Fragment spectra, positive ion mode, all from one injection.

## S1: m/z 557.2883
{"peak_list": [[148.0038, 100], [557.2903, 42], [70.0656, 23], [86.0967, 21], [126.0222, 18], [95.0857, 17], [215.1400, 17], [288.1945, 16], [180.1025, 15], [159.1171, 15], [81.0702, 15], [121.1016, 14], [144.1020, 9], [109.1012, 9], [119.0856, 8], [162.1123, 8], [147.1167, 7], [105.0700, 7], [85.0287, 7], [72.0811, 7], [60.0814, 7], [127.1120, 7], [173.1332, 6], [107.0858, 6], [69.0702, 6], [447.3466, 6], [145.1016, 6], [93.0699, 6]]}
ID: C25H46N2NaO8S+; most likely C25H46N2O8S as [M+Na]+. No structure assigned. This ion alone may not settle the call. Estimated probability 0.74. It comes off at 249 s.
Peaks:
m/z 557.2903 precursor
m/z 180.1025 C10H14NO2+
m/z 173.1332 C13H17+
m/z 162.1123 C7H16NO3+
m/z 159.1171 C12H15+
m/z 147.1167 C11H15+
m/z 145.1016 C11H13+
m/z 144.1020 C7H14NO2+
m/z 127.1120 C8H15O+
m/z 126.0222 C2H8NO3S+
m/z 121.1016 C9H13+
m/z 119.0856 C9H11+
m/z 109.1012 C8H13+
m/z 107.0858 C8H11+
m/z 105.0700 C8H9+
m/z 95.0857 C7H11+
m/z 93.0699 C7H9+
m/z 86.0967 C5H12N+
m/z 85.0287 C4H5O2+
m/z 81.0702 C6H9+
m/z 72.0811 C4H10N+
m/z 70.0656 C4H8N+
m/z 69.0702 C5H9+
m/z 60.0814 C3H10N+

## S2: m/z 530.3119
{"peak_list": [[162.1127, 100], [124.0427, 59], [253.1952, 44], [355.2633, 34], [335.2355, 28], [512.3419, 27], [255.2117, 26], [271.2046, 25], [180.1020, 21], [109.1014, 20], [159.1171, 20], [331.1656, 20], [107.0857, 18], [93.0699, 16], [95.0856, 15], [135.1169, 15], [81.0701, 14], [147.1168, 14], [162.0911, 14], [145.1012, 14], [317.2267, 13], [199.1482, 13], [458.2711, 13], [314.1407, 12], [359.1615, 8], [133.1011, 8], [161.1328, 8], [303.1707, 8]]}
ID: C27H48NO7S+; most likely C27H47NO7S as [M+H]+. No structure assigned. This scan alone may not settle the call. Estimated probability 0.83. It comes off at 249 s.
Peaks:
m/z 458.2711 C27H40NO3S+ (loss of H8O4)
m/z 355.2633 C24H35O2+
m/z 335.2355 C24H31O+
m/z 317.2267 C24H29+
m/z 314.1407 C15H24NO4S+
m/z 271.2046 C19H27O+
m/z 255.2117 C19H27+
m/z 253.1952 C19H25+
m/z 199.1482 C15H19+
m/z 180.1020 C10H14NO2+
m/z 162.1127 C7H16NO3+
m/z 162.0911 C10H12NO+
m/z 161.1328 C12H17+
m/z 159.1171 C12H15+
m/z 147.1168 C11H15+
m/z 145.1012 C11H13+
m/z 135.1169 C10H15+
m/z 133.1011 C10H13+
m/z 124.0427 C3H10NO2S+
m/z 109.1014 C8H13+
m/z 107.0857 C8H11+
m/z 95.0856 C7H11+
m/z 93.0699 C7H9+
m/z 81.0701 C6H9+

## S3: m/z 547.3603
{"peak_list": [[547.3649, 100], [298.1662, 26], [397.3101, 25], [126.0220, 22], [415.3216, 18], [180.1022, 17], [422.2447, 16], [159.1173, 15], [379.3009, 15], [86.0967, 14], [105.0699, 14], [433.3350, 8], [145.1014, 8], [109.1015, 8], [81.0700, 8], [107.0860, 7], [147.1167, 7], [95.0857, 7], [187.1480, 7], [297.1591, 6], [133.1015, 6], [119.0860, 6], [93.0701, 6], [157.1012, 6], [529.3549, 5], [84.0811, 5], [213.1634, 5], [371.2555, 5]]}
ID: Small ions: 159.1173 C12H15+, 157.1012 C12H13+, 147.1167 C11H15+, 145.1014 C11H13+, 133.1015 C10H13+, 119.0860 C9H11+, 109.1015 C8H13+, 107.0860 C8H11+, 105.0699 C8H9+, 95.0857 C7H11+, 93.0701 C7H9+, 86.0967 C5H12N+, 84.0811 C5H10N+, 81.0700 C6H9+. It comes off at 249 s.

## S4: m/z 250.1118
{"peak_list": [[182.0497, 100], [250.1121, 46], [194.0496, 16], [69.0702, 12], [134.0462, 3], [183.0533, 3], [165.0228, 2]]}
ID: Tentatively N-(3-methylbut-2-enyl)-2-methylsulfanyl-7H-purin-6-amine, CSc1nc(NCC=C(C)C)c2[nH]cnc2n1 (C11H15N5S, [M+H]+). Estimated probability 0.62. It comes off at 250 s.
Peaks:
m/z 250.1121 precursor
m/z 194.0496 C7H8N5S+ (loss of C4H8)
m/z 182.0497 C6H8N5S+ (loss of C5H8)
m/z 69.0702 C5H9+
Ranked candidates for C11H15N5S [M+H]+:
N-(3-methylbut-2-enyl)-2-methylsulfanyl-7H-purin-6-amine, CSc1nc(NCC=C(C)C)c2[nH]cnc2n1, p=62%
not listed, p=38%

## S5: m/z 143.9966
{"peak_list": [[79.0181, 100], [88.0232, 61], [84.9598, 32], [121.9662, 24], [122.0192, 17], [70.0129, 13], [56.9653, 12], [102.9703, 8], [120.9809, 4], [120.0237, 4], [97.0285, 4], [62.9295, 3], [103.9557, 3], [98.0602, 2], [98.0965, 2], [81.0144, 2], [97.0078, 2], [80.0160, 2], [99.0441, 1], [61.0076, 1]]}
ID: Reads as inorganic or metal-containing ion. This scan alone may not settle the call. Estimated probability 0.78. It comes off at 250 s.

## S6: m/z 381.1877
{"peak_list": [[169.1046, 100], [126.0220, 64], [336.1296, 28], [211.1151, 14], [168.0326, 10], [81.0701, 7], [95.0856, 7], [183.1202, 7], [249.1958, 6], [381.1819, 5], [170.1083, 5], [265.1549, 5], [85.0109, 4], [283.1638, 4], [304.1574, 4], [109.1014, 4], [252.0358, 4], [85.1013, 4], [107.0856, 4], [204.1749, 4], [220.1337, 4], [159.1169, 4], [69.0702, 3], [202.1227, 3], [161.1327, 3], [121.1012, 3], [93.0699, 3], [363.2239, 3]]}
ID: Formula candidates: C16H33N2O4S2+ 0.22. Precursor loses C2H7N to 336.1296. Small ions: 95.0856 C7H11+, 81.0701 C6H9+. It comes off at 251 s.

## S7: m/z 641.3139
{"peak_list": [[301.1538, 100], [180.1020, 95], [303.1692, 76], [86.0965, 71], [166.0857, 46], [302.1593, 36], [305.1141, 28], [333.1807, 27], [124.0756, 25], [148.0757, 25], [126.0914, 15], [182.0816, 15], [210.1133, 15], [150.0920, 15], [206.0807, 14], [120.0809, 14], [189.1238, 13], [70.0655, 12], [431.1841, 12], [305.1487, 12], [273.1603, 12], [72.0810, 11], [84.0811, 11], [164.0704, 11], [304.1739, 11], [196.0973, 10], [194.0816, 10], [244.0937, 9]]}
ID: Small ions: 150.0920 C9H12NO+, 120.0809 C8H10N+, 86.0965 C5H12N+, 84.0811 C5H10N+, 72.0810 C4H10N+, 70.0655 C4H8N+. It comes off at 252 s.

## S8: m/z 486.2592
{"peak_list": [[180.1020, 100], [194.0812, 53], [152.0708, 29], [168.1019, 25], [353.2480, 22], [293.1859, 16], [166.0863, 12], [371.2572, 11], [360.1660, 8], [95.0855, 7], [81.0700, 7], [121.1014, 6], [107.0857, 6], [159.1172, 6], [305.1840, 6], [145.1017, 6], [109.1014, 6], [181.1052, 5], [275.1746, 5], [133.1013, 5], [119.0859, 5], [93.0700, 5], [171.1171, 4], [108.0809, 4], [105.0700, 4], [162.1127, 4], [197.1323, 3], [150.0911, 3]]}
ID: C26H36N3O6+; most likely C26H35N3O6 as [M+H]+. No structure assigned. Estimated probability 0.77. It comes off at 253 s.
Peaks:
m/z 371.2572 C24H35O3+
m/z 353.2480 C24H33O2+
m/z 293.1859 C16H25N2O3+
m/z 275.1746 C16H23N2O2+
m/z 194.0812 C10H12NO3+
m/z 180.1020 C10H14NO2+
m/z 168.1019 C9H14NO2+
m/z 166.0863 C9H12NO2+
m/z 159.1172 C12H15+
m/z 152.0708 C8H10NO2+
m/z 145.1017 C11H13+
m/z 133.1013 C10H13+
m/z 121.1014 C9H13+
m/z 119.0859 C9H11+
m/z 109.1014 C8H13+
m/z 107.0857 C8H11+
m/z 95.0855 C7H11+
m/z 93.0700 C7H9+
m/z 81.0700 C6H9+
Ranked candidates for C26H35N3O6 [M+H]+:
CCC1C(=O)NC(Cc2[nH]c(Cc3[nH]c(C=O)c(C)c3CCC(=O)O)c(CCC(=O)O)c2C)C1C (in silico), p=12%
not listed, p=88%

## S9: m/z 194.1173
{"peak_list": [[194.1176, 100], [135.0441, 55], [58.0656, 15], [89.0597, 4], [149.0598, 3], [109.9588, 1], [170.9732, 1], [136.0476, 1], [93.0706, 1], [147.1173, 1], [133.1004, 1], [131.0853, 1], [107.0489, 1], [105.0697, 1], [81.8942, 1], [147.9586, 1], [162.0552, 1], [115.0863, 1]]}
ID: Tentatively (4-carboxyphenyl)methyl-trimethylazanium, C[N+](C)(C)Cc1ccc(C(=O)O)cc1 (C11H16NO2, [M]+). Estimated probability 0.56. It comes off at 254 s.
Peaks:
m/z 194.1176 precursor
m/z 149.0598 C9H9O2+ (loss of C2H7N)
m/z 135.0441 C8H7O2+ (loss of C3H9N)
m/z 58.0656 C3H8N+
Ranked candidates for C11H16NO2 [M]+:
(4-carboxyphenyl)methyl-trimethylazanium, C[N+](C)(C)Cc1ccc(C(=O)O)cc1, p=56%
(3-carboxyphenyl)methyl-trimethylazanium, C[N+](C)(C)Cc1cccc(C(=O)O)c1, p=6%
not listed, p=38%

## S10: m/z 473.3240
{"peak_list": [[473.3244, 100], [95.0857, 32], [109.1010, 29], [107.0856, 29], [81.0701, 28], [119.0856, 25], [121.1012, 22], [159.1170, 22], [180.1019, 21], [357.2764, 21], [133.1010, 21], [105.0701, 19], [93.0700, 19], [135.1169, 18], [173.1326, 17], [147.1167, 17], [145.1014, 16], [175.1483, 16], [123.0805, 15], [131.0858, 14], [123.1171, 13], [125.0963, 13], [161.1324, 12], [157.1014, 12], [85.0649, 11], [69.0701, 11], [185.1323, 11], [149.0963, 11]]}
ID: C27H46NaO5+; most likely C27H46O5 as [M+Na]+. No structure assigned. This scan alone may not settle the call. Estimated probability 0.82. It comes off at 254 s.
Peaks:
m/z 473.3244 precursor
m/z 357.2764 C22H38NaO2+
m/z 185.1323 C14H17+
m/z 175.1483 C13H19+
m/z 173.1326 C13H17+
m/z 161.1324 C12H17+
m/z 159.1170 C12H15+
m/z 157.1014 C12H13+
m/z 149.0963 C10H13O+
m/z 147.1167 C11H15+
m/z 145.1014 C11H13+
m/z 135.1169 C10H15+
m/z 133.1010 C10H13+
m/z 131.0858 C10H11+
m/z 125.0963 C8H13O+
m/z 123.1171 C9H15+
m/z 123.0805 C8H11O+
m/z 121.1012 C9H13+
m/z 119.0856 C9H11+
m/z 109.1010 C8H13+
m/z 107.0856 C8H11+
m/z 105.0701 C8H9+
m/z 95.0857 C7H11+
m/z 93.0700 C7H9+
m/z 85.0649 C5H9O+
m/z 81.0701 C6H9+
m/z 69.0701 C5H9+

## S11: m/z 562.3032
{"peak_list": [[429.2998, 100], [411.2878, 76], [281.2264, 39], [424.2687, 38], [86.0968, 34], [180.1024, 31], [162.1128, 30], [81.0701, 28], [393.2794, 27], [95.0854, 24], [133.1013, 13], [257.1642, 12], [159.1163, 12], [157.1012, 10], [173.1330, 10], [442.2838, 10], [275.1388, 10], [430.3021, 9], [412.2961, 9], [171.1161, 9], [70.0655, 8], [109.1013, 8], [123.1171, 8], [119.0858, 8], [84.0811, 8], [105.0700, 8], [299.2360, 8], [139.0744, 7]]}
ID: Best ion formula, uncertain: C27H48NO9S+. This scan alone may not settle the call. Estimated probability 0.78. It comes off at 255 s.
Peaks:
m/z 442.2838 C20H44NO7S+
m/z 424.2687 C23H38NO6+
m/z 299.2360 C21H31O+
m/z 281.2264 C21H29+
m/z 180.1024 C10H14NO2+
m/z 173.1330 C13H17+
m/z 171.1161 C13H15+
m/z 162.1128 C7H16NO3+
m/z 159.1163 C12H15+
m/z 157.1012 C12H13+
m/z 139.0744 C8H11O2+
m/z 133.1013 C10H13+
m/z 123.1171 C9H15+
m/z 119.0858 C9H11+
m/z 109.1013 C8H13+
m/z 105.0700 C8H9+
m/z 95.0854 C7H11+
m/z 81.0701 C6H9+

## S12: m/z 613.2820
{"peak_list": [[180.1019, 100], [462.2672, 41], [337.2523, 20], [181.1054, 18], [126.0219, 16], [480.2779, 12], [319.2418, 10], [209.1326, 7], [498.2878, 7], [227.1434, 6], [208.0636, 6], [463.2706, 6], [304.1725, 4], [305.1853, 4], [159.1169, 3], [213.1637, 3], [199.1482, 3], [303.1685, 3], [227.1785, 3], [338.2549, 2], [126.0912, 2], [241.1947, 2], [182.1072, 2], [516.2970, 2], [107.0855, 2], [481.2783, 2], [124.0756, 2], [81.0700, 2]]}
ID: [M+NH4]+ of C26H45NO10S2; a weak lead is 3-Sulfocholyltaurine, CC(CCC(=O)NCCS(=O)(=O)O)C1CCC2C3C(O)CC4CC(OS(=O)(=O)O)CCC4(C)C3CC(O)C12C or something close to it. Estimated probability 0.51. It comes off at 255 s.
Peaks:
m/z 480.2779 C22H42NO10+
m/z 304.1725 C18H26NOS+
m/z 227.1434 C16H19O+
m/z 208.0636 C7H14NO4S+
m/z 180.1019 C10H14NO2+
m/z 126.0219 C2H8NO3S+
Ranked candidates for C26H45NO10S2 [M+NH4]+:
3-Sulfocholyltaurine, CC(CCC(=O)NCCS(=O)(=O)O)C1CCC2C3C(O)CC4CC(OS(=O)(=O)O)CCC4(C)C3CC(O)C12C, p=13%
CC(CCC(=O)NCCS(=O)(=O)O)C1CCC2C3C(OS(=O)(=O)O)CC4CC(O)CCC4(C)C3CC(O)C12C, p=6%
CC(CCC(=O)NCCS(=O)(=O)O)C1CCC2C3C(OS(=O)(=O)O)C(O)C4CC(O)CCC4(C)C3CCC12C, p=4%
not listed, p=77%

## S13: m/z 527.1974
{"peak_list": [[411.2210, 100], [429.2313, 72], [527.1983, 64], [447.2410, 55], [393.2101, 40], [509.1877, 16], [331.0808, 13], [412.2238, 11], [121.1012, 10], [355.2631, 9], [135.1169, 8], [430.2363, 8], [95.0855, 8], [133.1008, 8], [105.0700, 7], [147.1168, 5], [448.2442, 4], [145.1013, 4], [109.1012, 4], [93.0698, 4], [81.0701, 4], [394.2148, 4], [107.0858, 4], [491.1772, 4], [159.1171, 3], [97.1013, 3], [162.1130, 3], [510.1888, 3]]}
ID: Precursor loses H2O to 509.1877, SO3 to 447.2410. Small ions: 135.1169 C10H15+, 133.1008 C10H13+, 121.1012 C9H13+, 105.0700 C8H9+, 95.0855 C7H11+. It comes off at 257 s.

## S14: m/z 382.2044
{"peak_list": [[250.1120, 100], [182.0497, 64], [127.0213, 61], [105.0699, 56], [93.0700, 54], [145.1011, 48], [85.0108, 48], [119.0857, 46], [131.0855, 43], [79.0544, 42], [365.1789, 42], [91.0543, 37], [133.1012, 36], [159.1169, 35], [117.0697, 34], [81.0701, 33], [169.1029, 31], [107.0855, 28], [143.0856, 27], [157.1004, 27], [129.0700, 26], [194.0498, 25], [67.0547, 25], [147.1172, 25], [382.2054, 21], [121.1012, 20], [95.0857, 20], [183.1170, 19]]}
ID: Best ion formula, uncertain: C20H32NO4S+. Estimated probability 0.70. It comes off at 257 s.
Peaks:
m/z 382.2054 precursor
m/z 365.1789 C20H29O4S+ (loss of NH3)
m/z 250.1120 C10H20NO4S+
m/z 183.1170 C14H15+
m/z 159.1169 C12H15+
m/z 157.1004 C12H13+
m/z 147.1172 C11H15+
m/z 145.1011 C11H13+
m/z 143.0856 C11H11+
m/z 133.1012 C10H13+
m/z 131.0855 C10H11+
m/z 129.0700 C10H9+
m/z 127.0213 C6H7OS+
m/z 121.1012 C9H13+
m/z 119.0857 C9H11+
m/z 117.0697 C9H9+
m/z 107.0855 C8H11+
m/z 105.0699 C8H9+
m/z 95.0857 C7H11+
m/z 93.0700 C7H9+
m/z 91.0543 C7H7+
m/z 85.0108 C4H5S+
m/z 81.0701 C6H9+
m/z 79.0544 C6H7+
m/z 67.0547 C5H7+

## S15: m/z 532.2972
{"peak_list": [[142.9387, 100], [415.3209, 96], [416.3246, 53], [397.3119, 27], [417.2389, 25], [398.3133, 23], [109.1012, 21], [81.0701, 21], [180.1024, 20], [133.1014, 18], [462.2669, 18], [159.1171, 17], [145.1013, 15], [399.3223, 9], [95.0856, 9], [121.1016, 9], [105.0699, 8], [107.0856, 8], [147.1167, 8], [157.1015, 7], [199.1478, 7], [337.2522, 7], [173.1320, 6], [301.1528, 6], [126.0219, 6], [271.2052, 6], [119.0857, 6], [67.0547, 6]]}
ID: Best ion formula, uncertain: C23H42N5O9+. The call may need more than this one scan. Estimated probability 0.72. It comes off at 258 s.
Peaks:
m/z 462.2669 C20H38N4O8+•
m/z 417.2389 C21H31N5O4+•
m/z 416.3246 C20H42N5O4+
m/z 398.3133 C20H40N5O3+
m/z 271.2052 C19H27O+
m/z 199.1478 C15H19+
m/z 180.1024 C10H14NO2+
m/z 173.1320 C13H17+
m/z 159.1171 C12H15+
m/z 157.1015 C12H13+
m/z 147.1167 C11H15+
m/z 145.1013 C11H13+
m/z 133.1014 C10H13+
m/z 121.1016 C9H13+
m/z 119.0857 C9H11+
m/z 109.1012 C8H13+
m/z 107.0856 C8H11+
m/z 105.0699 C8H9+
m/z 95.0856 C7H11+
m/z 81.0701 C6H9+
m/z 67.0547 C5H7+

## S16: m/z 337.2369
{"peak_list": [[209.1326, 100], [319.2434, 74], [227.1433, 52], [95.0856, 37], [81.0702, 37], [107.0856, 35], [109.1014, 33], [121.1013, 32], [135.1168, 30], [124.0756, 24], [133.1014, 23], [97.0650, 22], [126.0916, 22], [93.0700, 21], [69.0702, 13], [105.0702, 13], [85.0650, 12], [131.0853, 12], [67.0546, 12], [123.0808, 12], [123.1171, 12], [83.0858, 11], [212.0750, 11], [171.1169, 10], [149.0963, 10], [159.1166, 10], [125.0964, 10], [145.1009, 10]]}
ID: Composition C20H33O4+; not identified further. Estimated probability 0.99. It comes off at 259 s.
Peaks:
m/z 171.1169 C13H15+
m/z 159.1166 C12H15+
m/z 149.0963 C10H13O+
m/z 145.1009 C11H13+
m/z 135.1168 C10H15+
m/z 133.1014 C10H13+
m/z 131.0853 C10H11+
m/z 125.0964 C8H13O+
m/z 123.1171 C9H15+
m/z 123.0808 C8H11O+
m/z 121.1013 C9H13+
m/z 109.1014 C8H13+
m/z 107.0856 C8H11+
m/z 105.0702 C8H9+
m/z 97.0650 C6H9O+
m/z 95.0856 C7H11+
m/z 93.0700 C7H9+
m/z 85.0650 C5H9O+
m/z 83.0858 C6H11+
m/z 81.0702 C6H9+
m/z 69.0702 C5H9+
m/z 67.0546 C5H7+

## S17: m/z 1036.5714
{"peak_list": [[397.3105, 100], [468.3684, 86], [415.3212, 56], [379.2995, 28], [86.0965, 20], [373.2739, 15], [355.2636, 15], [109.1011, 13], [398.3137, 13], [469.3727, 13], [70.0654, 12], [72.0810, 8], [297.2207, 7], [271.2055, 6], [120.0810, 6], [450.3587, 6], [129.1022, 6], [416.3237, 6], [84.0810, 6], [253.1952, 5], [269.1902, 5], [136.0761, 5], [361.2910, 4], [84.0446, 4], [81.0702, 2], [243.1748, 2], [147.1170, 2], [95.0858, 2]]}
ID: Small ions: 120.0810 C8H10N+, 109.1011 C8H13+, 86.0965 C5H12N+, 84.0810 C5H10N+, 72.0810 C4H10N+, 70.0654 C4H8N+. It comes off at 259 s.

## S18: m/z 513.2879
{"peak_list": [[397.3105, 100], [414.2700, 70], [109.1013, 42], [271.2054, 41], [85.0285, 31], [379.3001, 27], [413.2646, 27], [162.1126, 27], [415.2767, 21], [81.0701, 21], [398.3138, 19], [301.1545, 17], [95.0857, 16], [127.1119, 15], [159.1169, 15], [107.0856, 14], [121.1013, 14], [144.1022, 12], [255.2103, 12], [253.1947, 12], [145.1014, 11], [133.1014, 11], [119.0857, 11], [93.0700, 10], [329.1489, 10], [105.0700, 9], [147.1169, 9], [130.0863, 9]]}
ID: Small ions: 162.1126 C7H16NO3+, 159.1169 C12H15+, 147.1169 C11H15+, 145.1014 C11H13+, 144.1022 C7H14NO2+, 133.1014 C10H13+, 130.0863 C6H12NO2+, 127.1119 C8H15O+, 121.1013 C9H13+, 119.0857 C9H11+, 109.1013 C8H13+, 107.0856 C8H11+, 105.0700 C8H9+, 95.0857 C7H11+, 93.0700 C7H9+, 85.0285 C4H5O2+, 81.0701 C6H9+. It comes off at 259 s.

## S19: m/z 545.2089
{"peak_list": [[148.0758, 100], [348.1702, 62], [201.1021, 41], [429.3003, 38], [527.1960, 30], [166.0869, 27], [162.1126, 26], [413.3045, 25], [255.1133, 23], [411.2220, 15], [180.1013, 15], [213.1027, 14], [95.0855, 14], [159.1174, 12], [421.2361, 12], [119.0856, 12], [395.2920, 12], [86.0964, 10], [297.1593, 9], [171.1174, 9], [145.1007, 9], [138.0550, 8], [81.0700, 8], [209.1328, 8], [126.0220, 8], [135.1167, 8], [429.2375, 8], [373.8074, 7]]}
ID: Formula candidates: C34H29N2O5+ 0.28. Small ions: 171.1174 C13H15+, 166.0869 C9H12NO2+, 162.1126 C7H16NO3+, 159.1174 C12H15+, 145.1007 C11H13+, 135.1167 C10H15+, 119.0856 C9H11+, 95.0855 C7H11+, 86.0964 C5H12N+, 81.0700 C6H9+. It comes off at 259 s.
